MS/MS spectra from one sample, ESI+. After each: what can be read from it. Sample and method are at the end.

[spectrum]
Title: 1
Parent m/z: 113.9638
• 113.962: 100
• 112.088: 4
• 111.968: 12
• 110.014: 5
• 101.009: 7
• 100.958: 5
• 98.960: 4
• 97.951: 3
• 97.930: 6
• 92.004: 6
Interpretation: Likely inorganic or metal-containing ion. A better scan would help confirm this. RT = 597 s

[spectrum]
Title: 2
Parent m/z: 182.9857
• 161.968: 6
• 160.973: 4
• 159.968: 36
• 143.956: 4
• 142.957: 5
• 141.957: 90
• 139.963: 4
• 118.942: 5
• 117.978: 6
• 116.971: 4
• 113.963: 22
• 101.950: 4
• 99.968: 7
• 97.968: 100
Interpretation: Likely inorganic or metal-containing ion. RT = 598 s

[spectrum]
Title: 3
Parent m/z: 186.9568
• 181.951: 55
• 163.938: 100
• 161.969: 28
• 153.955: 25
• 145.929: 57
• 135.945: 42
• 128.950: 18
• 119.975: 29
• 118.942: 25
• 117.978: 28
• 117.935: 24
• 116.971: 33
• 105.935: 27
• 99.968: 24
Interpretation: Likely inorganic or metal-containing ion. A better scan would help confirm this. RT = 599 s

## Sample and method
Species: Homo sapiens
Mass spectrometer: maXis
Study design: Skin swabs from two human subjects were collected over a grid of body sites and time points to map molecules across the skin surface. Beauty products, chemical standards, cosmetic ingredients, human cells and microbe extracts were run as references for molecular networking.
Sample metadata: material: skin swab
Data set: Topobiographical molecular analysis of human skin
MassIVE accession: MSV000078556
